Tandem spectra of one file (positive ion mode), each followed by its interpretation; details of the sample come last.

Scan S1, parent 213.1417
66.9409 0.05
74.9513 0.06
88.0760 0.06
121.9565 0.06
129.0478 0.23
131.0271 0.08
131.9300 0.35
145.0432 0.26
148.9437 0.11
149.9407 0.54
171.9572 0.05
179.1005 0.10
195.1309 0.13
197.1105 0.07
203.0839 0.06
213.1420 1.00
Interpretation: Mass differences fit H2O to 195.1309. No confident formula. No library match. tR 6.2 min.

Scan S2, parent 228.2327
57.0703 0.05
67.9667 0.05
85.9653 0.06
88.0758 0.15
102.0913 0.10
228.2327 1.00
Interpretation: Tentatively Tetradecanamide, CCCCCCCCCCCCCC(N)=O or a related isomer (C14H29NO, [M+H]+). tR 5.9 min.
Possible structures for C14H29NO [M+H]+ (probability): Tetradecanamide, CCCCCCCCCCCCCC(N)=O 0.63; NN-Dimethyllauramide, CCCCCCCCCCCC(=O)N(C)C 0.04; N-decylbutanamide, CCCCCCCCCCNC(=O)CCC 0.03; other 0.30

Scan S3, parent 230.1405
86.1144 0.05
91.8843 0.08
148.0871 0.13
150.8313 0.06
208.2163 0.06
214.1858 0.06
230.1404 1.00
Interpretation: Composition C12H16N5+; not identified further. A better scan would help confirm this. tR 6.1 min.

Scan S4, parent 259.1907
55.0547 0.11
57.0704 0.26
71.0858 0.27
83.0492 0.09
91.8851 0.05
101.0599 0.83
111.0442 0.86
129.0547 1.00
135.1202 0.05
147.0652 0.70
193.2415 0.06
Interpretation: [M+H]+ of C14H26O4; probably Mono(2-ethylhexyl) adipate, CCCCC(CC)COC(=O)CCCCC(=O)O or a near isomer. Likely class: Fatty Acyls. tR 6.6 min.
Possible structures for C14H26O4 [M+H]+ (probability): Mono(2-ethylhexyl) adipate, CCCCC(CC)COC(=O)CCCCC(=O)O 0.40; Diisobutyl adipate, CC(C)COC(=O)CCCCC(=O)OCC(C)C 0.04; other 0.56

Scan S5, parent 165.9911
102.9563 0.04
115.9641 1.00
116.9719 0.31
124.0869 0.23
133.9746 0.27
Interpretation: Reads as inorganic or metal-containing ion. tR 6.2 min.

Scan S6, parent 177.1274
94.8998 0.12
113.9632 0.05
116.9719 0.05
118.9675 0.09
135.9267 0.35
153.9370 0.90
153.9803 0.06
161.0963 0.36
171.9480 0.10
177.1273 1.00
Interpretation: Composition C12H17O+; not identified further. Possibly formed in the source. Much of the strong signal is not assigned to this ion. tR 6.1 min.

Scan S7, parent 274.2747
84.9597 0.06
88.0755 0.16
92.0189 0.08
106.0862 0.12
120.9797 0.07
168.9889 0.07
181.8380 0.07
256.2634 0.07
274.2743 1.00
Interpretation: Mass differences fit H2O to 256.2634. Tentatively Lauryldiethanolamine, CCCCCCCCCCCCN(CCO)CCO or a related isomer (C16H35NO2, [M+H]+). tR 5.9 min.
Possible structures (probability): Lauryldiethanolamine, CCCCCCCCCCCCN(CCO)CCO as [M+H]+ 0.56; Palmitic acid, CCCCCCCCCCCCCCCC(=O)O as [M+NH4]+ 0.35; other 0.09

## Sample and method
MS platform: Q Exactive
Study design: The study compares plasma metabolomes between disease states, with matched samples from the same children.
Run type: blank
Method: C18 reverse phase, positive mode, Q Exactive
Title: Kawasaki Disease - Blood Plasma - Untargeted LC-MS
